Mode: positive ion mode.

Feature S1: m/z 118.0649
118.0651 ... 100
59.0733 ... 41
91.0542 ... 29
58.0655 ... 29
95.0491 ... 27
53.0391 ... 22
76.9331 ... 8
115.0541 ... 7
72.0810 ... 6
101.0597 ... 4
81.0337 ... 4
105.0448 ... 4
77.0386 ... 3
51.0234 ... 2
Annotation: The ion is C8H8N+. It comes off at 321 s.

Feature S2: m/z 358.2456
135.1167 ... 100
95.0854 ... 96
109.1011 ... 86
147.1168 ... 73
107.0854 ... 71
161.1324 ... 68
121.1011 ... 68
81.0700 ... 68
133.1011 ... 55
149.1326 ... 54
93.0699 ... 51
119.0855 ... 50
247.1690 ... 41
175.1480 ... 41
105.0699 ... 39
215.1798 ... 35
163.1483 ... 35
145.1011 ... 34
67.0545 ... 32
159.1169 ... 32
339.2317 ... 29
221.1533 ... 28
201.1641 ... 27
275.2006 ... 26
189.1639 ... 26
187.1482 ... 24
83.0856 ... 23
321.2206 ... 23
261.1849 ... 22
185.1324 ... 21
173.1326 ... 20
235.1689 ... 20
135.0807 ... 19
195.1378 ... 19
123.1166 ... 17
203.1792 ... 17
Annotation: By mass alone: 173.1326 C13H17+, 163.1483 C12H19+, 161.1324 C12H17+, 159.1169 C12H15+, 149.1326 C11H17+, 147.1168 C11H15+, 145.1011 C11H13+, 135.1167 C10H15+, 135.0807 C9H11O+, 133.1011 C10H13+, 123.1166 C9H15+, 121.1011 C9H13+, 119.0855 C9H11+, 109.1011 C8H13+, 107.0854 C8H11+, 105.0699 C8H9+, 95.0854 C7H11+, 93.0699 C7H9+, 83.0856 C6H11+, 81.0700 C6H9+, 67.0545 C5H7+. No confident formula. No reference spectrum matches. It comes off at 313 s.

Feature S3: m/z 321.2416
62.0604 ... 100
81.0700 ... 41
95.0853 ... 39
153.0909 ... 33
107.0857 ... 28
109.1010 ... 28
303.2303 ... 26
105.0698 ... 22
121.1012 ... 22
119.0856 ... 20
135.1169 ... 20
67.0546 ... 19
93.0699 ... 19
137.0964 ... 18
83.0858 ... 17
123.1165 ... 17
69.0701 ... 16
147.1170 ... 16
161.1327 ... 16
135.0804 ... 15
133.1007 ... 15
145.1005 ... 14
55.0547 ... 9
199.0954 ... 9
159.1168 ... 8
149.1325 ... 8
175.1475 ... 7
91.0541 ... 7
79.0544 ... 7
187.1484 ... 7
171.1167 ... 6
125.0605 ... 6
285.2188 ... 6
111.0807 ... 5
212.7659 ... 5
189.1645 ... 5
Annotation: The ion is C20H33O3+. It comes off at 314 s.
Assigned peaks: 55.0547: C4H7+; 67.0546: C5H7+; 69.0701: C5H9+; 79.0544: C6H7+; 81.0700: C6H9+; 83.0858: C6H11+; 91.0541: C7H7+; 93.0699: C7H9+; 95.0853: C7H11+; 105.0698: C8H9+; 107.0857: C8H11+; 109.1010: C8H13+; 111.0807: C7H11O+; 119.0856: C9H11+; 121.1012: C9H13+; 123.1165: C9H15+; 125.0605: C7H9O2+; 133.1007: C10H13+; 135.0804: C9H11O+; 135.1169: C10H15+; 137.0964: C9H13O+; 145.1005: C11H13+; 147.1170: C11H15+; 149.1325: C11H17+; 153.0909: C9H13O2+; 159.1168: C12H15+; 161.1327: C12H17+; 171.1167: C13H15+; 175.1475: C13H19+; 187.1484: C14H19+; 189.1645: C14H21+

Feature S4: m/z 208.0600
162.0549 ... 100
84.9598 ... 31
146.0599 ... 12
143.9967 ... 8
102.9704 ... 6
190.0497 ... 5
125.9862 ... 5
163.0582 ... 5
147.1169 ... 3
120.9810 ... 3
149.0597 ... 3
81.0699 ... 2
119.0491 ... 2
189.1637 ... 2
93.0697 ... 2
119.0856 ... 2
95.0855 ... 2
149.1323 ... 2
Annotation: Ion C10H10NO4+, likely [M+H]+ of C10H9NO4; structure open. It comes off at 313 s.
Assigned peaks: 146.0599: C9H8NO+ (CH2O3 lost); 162.0549: C9H8NO2+ (CH2O2 lost); 190.0497: C10H8NO3+ (H2O lost)

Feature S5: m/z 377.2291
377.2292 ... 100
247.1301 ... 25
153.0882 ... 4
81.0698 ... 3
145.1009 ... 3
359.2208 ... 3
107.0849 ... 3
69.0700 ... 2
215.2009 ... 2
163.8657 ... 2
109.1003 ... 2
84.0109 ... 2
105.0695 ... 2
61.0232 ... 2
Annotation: Ion C20H34NaO5+, likely [M+Na]+ of C20H34O5; structure open. It comes off at 314 s.
Assigned peaks: 69.0700: C5H9+; 81.0698: C6H9+; 105.0695: C8H9+; 107.0849: C8H11+; 109.1003: C8H13+; 145.1009: C11H13+; 153.0882: C7H14NaO2+; 215.2009: C13H27O2+; 247.1301: C13H20NaO3+; 377.2292: precursor

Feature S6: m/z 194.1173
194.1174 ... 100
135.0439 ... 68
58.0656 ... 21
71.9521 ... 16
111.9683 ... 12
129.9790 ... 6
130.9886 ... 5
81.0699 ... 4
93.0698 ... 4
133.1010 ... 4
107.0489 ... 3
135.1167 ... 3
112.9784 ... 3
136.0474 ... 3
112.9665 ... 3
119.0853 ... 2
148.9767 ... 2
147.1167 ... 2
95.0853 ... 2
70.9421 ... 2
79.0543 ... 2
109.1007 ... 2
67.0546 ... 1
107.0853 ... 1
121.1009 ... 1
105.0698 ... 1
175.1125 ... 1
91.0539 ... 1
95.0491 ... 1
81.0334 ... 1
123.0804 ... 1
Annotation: Ion C11H16NO2+, likely [M]+ of C11H16NO2; structure open. It comes off at 315 s.
Assigned peaks: 58.0656: C3H8N+; 81.0699: C6H9+; 93.0698: C7H9+; 107.0489: C7H7O+ (C4H9NO lost); 133.1010: C10H13+ (CH3NO2 lost); 135.0439: C8H7O2+ (C3H9N lost); 135.1167: C10H15+ (CHNO2 lost); 194.1174: precursor
Possible structures for C11H16NO2 [M]+ (probability): (4-carboxyphenyl)methyl-trimethylazanium, C[N+](C)(C)Cc1ccc(C(=O)O)cc1, p=0.48; (3-carboxyphenyl)methyl-trimethylazanium, C[N+](C)(C)Cc1cccc(C(=O)O)c1, p=0.03; none of these, p=0.49

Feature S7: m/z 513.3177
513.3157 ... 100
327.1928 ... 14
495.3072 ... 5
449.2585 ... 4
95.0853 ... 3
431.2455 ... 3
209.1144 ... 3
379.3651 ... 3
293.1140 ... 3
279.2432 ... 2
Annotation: Ion C29H46NaO6+, likely [M+Na]+ of C29H46O6; structure open. It comes off at 314 s.
Assigned peaks: 95.0853: C7H11+; 209.1144: C10H18NaO3+; 327.1928: C19H28NaO3+; 495.3072: C29H44NaO5+ (H2O lost); 513.3157: precursor

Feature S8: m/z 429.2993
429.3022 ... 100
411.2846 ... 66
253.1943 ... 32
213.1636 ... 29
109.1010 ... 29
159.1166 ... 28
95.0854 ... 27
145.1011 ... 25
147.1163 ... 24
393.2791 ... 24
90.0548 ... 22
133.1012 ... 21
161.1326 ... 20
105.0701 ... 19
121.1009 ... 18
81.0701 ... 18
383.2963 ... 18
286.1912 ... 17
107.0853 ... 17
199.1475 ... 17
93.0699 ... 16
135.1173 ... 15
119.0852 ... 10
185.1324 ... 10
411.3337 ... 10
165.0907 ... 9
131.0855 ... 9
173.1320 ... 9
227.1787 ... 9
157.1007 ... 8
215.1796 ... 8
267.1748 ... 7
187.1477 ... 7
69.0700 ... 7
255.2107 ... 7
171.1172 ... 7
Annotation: The ion is C27H41O4+. It comes off at 317 s.
Assigned peaks: 69.0700: C5H9+; 81.0701: C6H9+; 93.0699: C7H9+; 95.0854: C7H11+; 105.0701: C8H9+; 107.0853: C8H11+; 109.1010: C8H13+; 119.0852: C9H11+; 121.1009: C9H13+; 131.0855: C10H11+; 133.1012: C10H13+; 135.1173: C10H15+; 145.1011: C11H13+; 147.1163: C11H15+; 157.1007: C12H13+; 159.1166: C12H15+; 161.1326: C12H17+; 165.0907: C10H13O2+; 171.1172: C13H15+; 173.1320: C13H17+; 185.1324: C14H17+; 187.1477: C14H19+; 199.1475: C15H19+; 213.1636: C16H21+; 215.1796: C16H23+; 227.1787: C17H23+; 253.1943: C19H25+; 255.2107: C19H27+; 267.1748: C19H23O+; 393.2791: C27H37O2+ (2 H2O lost); 429.3022: precursor

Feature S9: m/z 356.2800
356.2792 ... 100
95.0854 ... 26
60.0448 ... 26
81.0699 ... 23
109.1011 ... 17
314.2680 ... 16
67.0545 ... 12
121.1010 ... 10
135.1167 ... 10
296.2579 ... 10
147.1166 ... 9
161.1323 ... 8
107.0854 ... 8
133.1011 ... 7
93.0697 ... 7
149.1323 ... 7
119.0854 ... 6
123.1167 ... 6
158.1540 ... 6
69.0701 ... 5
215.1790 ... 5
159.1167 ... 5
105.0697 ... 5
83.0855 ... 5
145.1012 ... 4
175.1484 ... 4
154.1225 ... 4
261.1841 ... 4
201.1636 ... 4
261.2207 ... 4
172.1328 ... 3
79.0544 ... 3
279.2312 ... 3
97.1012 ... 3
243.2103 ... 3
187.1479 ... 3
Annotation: Ion C20H38NO4+, likely [M+H]+ of C20H37NO4; structure open. It comes off at 321 s.
Assigned peaks: 60.0448: C2H6NO+; 67.0545: C5H7+; 69.0701: C5H9+; 79.0544: C6H7+; 81.0699: C6H9+; 83.0855: C6H11+; 93.0697: C7H9+; 95.0854: C7H11+; 97.1012: C7H13+; 105.0697: C8H9+; 107.0854: C8H11+; 109.1011: C8H13+; 119.0854: C9H11+; 121.1010: C9H13+; 123.1167: C9H15+; 133.1011: C10H13+; 135.1167: C10H15+; 145.1012: C11H13+; 147.1166: C11H15+; 149.1323: C11H17+; 154.1225: C9H16NO+; 158.1540: C9H20NO+; 159.1167: C12H15+; 161.1323: C12H17+; 172.1328: C9H18NO2+; 175.1484: C13H19+; 187.1479: C14H19+; 243.2103: C18H27+; 261.1841: C17H25O2+ (C3H13NO2 lost); 261.2207: C18H29O+ (C2H9NO3 lost); 279.2312: C18H31O2+ (C2H7NO2 lost); 296.2579: C18H34NO2+ (C2H4O2 lost); 314.2680: C18H36NO3+ (C2H2O lost); 356.2792: precursor

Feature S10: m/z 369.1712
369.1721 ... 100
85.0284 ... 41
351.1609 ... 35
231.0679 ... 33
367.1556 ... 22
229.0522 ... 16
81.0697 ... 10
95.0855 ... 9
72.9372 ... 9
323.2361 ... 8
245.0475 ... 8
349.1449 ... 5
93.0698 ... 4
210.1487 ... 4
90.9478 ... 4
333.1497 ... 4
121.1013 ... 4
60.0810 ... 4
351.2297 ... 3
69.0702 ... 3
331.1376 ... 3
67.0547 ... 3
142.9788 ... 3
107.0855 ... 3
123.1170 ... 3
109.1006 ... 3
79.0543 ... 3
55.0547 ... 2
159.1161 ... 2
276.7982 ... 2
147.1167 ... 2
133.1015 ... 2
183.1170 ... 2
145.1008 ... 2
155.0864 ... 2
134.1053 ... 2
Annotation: Neutral losses: H2O to 351.1609. Tentative formulas, best first: C20H22FN4O2+ 0.88. Top candidate: [M+H]+ of C20H21FN4O2. Under C20H22FN4O2+: fragments: 351.1609 C20H20FN4O+, 333.1497 C20H18FN4+, 245.0475 C11H6FN4O2+, 231.0679 C11H8FN4O+, 229.0522 C11H6FN4O+, 159.1161 C12H15+, 147.1167 C11H15+, 145.1008 C11H13+, 123.1170 C9H15+, 109.1006 C8H13+, 107.0855 C8H11+, 95.0855 C7H11+, 93.0698 C7H9+, 85.0284 C4H5O2+, 81.0697 C6H9+, 79.0543 C6H7+, 69.0702 C5H9+, 67.0547 C5H7+, 60.0810 C3H10N+, 55.0547 C4H7+. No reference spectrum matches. It comes off at 321 s.

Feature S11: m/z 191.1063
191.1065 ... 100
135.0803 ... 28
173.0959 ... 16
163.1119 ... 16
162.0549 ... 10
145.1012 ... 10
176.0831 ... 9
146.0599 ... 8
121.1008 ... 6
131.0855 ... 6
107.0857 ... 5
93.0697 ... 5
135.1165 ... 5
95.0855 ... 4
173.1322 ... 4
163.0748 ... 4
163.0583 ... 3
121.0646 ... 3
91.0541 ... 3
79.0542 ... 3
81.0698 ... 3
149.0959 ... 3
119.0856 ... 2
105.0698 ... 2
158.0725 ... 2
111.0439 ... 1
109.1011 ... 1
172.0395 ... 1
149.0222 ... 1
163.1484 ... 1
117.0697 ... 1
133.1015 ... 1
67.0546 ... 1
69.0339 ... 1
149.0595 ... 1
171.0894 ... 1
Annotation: The ion is C12H15O2+. A better scan would help confirm this. It comes off at 314 s.
Assigned peaks: 79.0542: C6H7+; 81.0698: C6H9+; 91.0541: C7H7+; 93.0697: C7H9+ (C5H6O2 lost); 95.0855: C7H11+ (C5H4O2 lost); 105.0698: C8H9+ (C4H6O2 lost); 107.0857: C8H11+ (C4H4O2 lost); 109.1011: C8H13+ (C4H2O2 lost); 111.0439: C6H7O2+ (C6H8 lost); 119.0856: C9H11+ (C3H4O2 lost); 121.0646: C8H9O+ (C4H6O lost); 121.1008: C9H13+ (C3H2O2 lost); 131.0855: C10H11+ (C2H4O2 lost); 135.0803: C9H11O+ (C3H4O lost); 135.1165: C10H15+ (C2O2 lost); 145.1012: C11H13+ (CH2O2 lost); 149.0959: C10H13O+ (C2H2O lost); 163.0748: C10H11O2+ (C2H4 lost); 163.1119: C11H15O+ (CO lost); 173.0959: C12H13O+ (H2O lost); 176.0831: C11H12O2+•; 191.1065: precursor

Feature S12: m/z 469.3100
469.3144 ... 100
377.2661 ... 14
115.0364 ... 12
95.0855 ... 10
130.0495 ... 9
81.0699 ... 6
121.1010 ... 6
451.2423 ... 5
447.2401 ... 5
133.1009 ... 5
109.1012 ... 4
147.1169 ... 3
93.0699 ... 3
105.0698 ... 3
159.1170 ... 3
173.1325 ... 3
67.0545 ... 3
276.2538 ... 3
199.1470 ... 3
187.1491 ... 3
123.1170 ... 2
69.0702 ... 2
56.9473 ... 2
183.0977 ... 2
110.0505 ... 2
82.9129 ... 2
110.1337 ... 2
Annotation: Ion C24H46NaO7+, likely [M+Na]+ of C24H46O7; structure open. It comes off at 318 s.
Assigned peaks: 67.0545: C5H7+; 69.0702: C5H9+; 81.0699: C6H9+; 93.0699: C7H9+; 95.0855: C7H11+; 105.0698: C8H9+; 109.1012: C8H13+; 115.0364: C3H8NaO3+; 121.1010: C9H13+; 123.1170: C9H15+; 133.1009: C10H13+; 147.1169: C11H15+; 159.1170: C12H15+; 173.1325: C13H17+; 199.1470: C15H19+; 377.2661: C21H38NaO4+ (C3H8O3 lost); 469.3144: precursor

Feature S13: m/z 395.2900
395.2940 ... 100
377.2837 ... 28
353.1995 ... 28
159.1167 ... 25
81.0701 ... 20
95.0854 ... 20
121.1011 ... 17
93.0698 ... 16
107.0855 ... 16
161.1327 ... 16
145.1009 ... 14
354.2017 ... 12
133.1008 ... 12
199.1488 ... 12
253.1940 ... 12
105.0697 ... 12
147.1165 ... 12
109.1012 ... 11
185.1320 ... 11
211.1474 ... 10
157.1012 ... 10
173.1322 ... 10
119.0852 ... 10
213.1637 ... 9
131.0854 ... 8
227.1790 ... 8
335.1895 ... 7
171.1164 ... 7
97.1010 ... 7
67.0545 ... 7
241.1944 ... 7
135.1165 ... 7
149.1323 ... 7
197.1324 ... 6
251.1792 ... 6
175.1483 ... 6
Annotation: By mass alone: 173.1322 C13H17+, 171.1164 C13H15+, 161.1327 C12H17+, 159.1167 C12H15+, 157.1012 C12H13+, 149.1323 C11H17+, 147.1165 C11H15+, 145.1009 C11H13+, 135.1165 C10H15+, 133.1008 C10H13+, 131.0854 C10H11+, 121.1011 C9H13+, 119.0852 C9H11+, 109.1012 C8H13+, 107.0855 C8H11+, 105.0697 C8H9+, 97.1010 C7H13+, 95.0854 C7H11+, 93.0698 C7H9+, 81.0701 C6H9+, 67.0545 C5H7+. No confident formula. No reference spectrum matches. It comes off at 322 s.

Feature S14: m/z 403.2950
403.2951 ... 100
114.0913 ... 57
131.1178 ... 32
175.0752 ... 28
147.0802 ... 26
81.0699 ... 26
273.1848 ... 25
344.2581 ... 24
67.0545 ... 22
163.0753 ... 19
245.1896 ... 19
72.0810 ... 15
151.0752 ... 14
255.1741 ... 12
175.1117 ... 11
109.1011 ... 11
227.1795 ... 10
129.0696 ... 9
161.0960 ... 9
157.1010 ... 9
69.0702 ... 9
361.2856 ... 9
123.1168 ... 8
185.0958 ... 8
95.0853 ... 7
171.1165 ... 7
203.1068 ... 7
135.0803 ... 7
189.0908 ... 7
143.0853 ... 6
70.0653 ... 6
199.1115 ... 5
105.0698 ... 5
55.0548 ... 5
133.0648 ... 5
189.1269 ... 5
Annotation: Best ion formula, uncertain: C24H39N2O3+. It comes off at 316 s.
Assigned peaks: 55.0548: C4H7+; 67.0545: C5H7+; 69.0702: C5H9+; 70.0653: C4H8N+; 72.0810: C4H10N+; 81.0699: C6H9+; 95.0853: C7H11+; 105.0698: C8H9+; 109.1011: C8H13+; 114.0913: C6H12NO+; 123.1168: C9H15+; 129.0696: C10H9+; 131.1178: C6H15N2O+; 133.0648: C9H9O+; 135.0803: C9H11O+; 143.0853: C11H11+; 147.0802: C10H11O+; 151.0752: C9H11O2+; 157.1010: C12H13+; 161.0960: C11H13O+; 163.0753: C10H11O2+; 171.1165: C13H15+; 175.0752: C11H11O2+; 175.1117: C12H15O+; 185.0958: C13H13O+; 189.0908: C12H13O2+; 189.1269: C13H17O+; 199.1115: C14H15O+; 203.1068: C13H15O2+; 227.1795: C17H23+; 245.1896: C17H25O+; 255.1741: C18H23O+; 273.1848: C18H25O2+; 344.2581: C22H34NO2+ (C2H5NO lost); 361.2856: C22H37N2O2+ (C2H2O lost); 403.2951: precursor

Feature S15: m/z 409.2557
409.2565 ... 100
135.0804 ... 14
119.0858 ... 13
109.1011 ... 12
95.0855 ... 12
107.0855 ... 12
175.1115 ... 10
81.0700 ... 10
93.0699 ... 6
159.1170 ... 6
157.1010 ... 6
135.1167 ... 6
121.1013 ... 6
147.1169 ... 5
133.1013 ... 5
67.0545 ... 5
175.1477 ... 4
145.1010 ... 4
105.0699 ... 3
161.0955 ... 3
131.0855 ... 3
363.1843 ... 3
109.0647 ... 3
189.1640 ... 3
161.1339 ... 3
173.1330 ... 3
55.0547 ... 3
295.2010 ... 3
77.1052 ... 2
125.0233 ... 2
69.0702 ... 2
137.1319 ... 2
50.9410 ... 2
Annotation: Best ion formula, uncertain: C21H38NaO6+. It comes off at 317 s.
Assigned peaks: 55.0547: C4H7+; 67.0545: C5H7+; 69.0702: C5H9+; 81.0700: C6H9+; 93.0699: C7H9+; 95.0855: C7H11+; 105.0699: C8H9+; 107.0855: C8H11+; 109.0647: C7H9O+; 109.1011: C8H13+; 119.0858: C9H11+; 121.1013: C9H13+; 125.0233: C6H5O3+; 131.0855: C10H11+; 133.1013: C10H13+; 135.0804: C9H11O+; 135.1167: C10H15+; 137.1319: C10H17+; 145.1010: C11H13+; 147.1169: C11H15+; 157.1010: C12H13+; 159.1170: C12H15+; 161.0955: C11H13O+; 173.1330: C13H17+; 175.1115: C12H15O+; 175.1477: C13H19+; 189.1640: C14H21+; 409.2565: precursor

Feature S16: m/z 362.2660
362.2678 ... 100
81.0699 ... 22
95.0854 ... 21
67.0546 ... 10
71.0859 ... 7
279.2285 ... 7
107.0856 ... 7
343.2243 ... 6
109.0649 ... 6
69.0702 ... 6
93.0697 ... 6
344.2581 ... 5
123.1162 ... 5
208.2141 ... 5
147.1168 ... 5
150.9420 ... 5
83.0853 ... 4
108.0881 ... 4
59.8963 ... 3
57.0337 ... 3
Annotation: Probably FA 18:1 amide of glycine, C20H37NO3, as [M+Na]+. It comes off at 318 s.
Assigned peaks: 57.0337: C3H5O+; 67.0546: C5H7+; 69.0702: C5H9+; 71.0859: C5H11+; 81.0699: C6H9+; 83.0853: C6H11+; 93.0697: C7H9+; 95.0854: C7H11+; 107.0856: C8H11+; 109.0649: C7H9O+; 123.1162: C9H15+; 147.1168: C11H15+; 279.2285: C16H32NaO2+ (C4H5NO lost); 362.2678: precursor

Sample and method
Source: Homo sapiens
MS platform: Q Exactive
Preparation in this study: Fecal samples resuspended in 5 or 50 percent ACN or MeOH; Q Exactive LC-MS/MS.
Run details: material: feces; extract: 5% methanol
Title: Fecal characterization test dataset
MassIVE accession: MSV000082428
